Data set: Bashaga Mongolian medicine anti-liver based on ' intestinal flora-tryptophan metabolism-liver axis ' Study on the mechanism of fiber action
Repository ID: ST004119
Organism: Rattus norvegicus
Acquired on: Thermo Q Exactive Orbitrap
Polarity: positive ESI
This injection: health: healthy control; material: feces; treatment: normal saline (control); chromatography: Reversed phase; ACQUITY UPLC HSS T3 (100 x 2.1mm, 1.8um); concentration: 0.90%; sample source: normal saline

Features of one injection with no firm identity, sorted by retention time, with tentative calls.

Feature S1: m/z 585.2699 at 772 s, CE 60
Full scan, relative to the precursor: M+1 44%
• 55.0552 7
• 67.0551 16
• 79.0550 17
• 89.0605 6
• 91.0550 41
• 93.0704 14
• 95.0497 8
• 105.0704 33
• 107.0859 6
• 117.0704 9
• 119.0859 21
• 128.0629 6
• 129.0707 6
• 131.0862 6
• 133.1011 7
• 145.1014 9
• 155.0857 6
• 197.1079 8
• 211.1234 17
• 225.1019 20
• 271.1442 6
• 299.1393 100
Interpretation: By mass alone: 145.1014 C11H13+, 131.0862 C10H11+, 129.0707 C10H9+, 119.0859 C9H11+, 117.0704 C9H9+, 107.0859 C8H11+, 105.0704 C8H9+, 95.0497 C6H7O+, 93.0704 C7H9+, 91.0550 C7H7+, 89.0605 C4H9O2+, 79.0550 C6H7+, 67.0551 C5H7+. Possible markers: 91.0550 (benzyl or tropylium).

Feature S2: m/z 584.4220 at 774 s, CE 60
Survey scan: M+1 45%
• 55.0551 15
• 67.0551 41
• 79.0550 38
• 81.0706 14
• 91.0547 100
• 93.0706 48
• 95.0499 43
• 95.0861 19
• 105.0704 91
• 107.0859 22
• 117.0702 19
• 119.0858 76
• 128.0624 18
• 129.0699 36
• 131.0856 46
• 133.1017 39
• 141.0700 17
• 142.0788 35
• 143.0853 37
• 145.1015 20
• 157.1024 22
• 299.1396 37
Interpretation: By mass alone: 157.1024 C12H13+, 145.1015 C11H13+, 141.0700 C11H9+, 133.1017 C10H13+, 119.0858 C9H11+, 117.0702 C9H9+, 107.0859 C8H11+, 105.0704 C8H9+, 95.0861 C7H11+, 95.0499 C6H7O+, 93.0706 C7H9+, 91.0547 C7H7+, 81.0706 C6H9+, 79.0550 C6H7+, 67.0551 C5H7+, 55.0551 C4H7+. Possible markers: 91.0547 (benzyl or tropylium).

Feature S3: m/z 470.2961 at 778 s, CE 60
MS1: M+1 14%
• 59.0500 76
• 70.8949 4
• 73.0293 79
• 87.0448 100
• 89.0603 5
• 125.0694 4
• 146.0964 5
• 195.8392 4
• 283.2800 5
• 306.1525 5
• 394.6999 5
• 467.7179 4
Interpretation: Best ion formula, uncertain: C21H44NO10+. Confidence 0.57.
Peaks:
- 89.0603 = C4H9O2+
- 87.0448 = C4H7O2+
- 73.0293 = C3H5O2+
- 59.0500 = C3H7O+

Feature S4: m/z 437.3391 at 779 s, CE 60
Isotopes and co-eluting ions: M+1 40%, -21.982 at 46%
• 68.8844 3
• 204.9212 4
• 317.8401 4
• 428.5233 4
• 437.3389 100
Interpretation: The ion is C28H46NaO2+. This ion alone may not settle the call.

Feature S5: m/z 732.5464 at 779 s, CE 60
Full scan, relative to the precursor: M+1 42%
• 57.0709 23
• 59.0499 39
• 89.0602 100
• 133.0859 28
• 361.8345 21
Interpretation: Tentatively CCCCCCCCCCCCOCCOCCOCCOCCOCCOCCOCCOCCOCCOCCOCCOCCO or a related isomer (C36H74O13, [M+NH4]+). Confidence 0.51.
Chance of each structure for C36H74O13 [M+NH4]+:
- 0.33 CCCCCCCCCCCCOCCOCCOCCOCCOCCOCCOCCOCCOCCOCCOCCOCCO
- 0.03 CCCCCCOCCOCCOCCOCCOCCOCCOCCOCCOCCOCCOCCOCCOCCCCCC
- 0.03 CCCCCCCCCCCCC(O)COCCOCCOCCOCCOCCOCCOCCOCCOCCOCCOCCO
- 0.61 other
Peaks:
- 133.0859 = C6H13O3+
- 89.0602 = C4H9O2+
- 59.0499 = C3H7O+
- 57.0709 = C4H9+

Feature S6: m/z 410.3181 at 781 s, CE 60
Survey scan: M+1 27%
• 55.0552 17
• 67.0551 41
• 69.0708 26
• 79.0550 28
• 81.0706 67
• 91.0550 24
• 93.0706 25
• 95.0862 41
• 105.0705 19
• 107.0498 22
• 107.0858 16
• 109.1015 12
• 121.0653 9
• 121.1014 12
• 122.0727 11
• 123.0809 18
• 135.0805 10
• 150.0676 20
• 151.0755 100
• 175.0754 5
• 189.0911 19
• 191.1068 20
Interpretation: By mass alone: 123.0809 C8H11O+, 121.1014 C9H13+, 121.0653 C8H9O+, 109.1015 C8H13+, 107.0858 C8H11+, 107.0498 C7H7O+, 105.0705 C8H9+, 95.0862 C7H11+, 93.0706 C7H9+, 91.0550 C7H7+, 81.0706 C6H9+, 79.0550 C6H7+, 69.0708 C5H9+, 67.0551 C5H7+. Possible markers: 91.0550 (benzyl or tropylium).
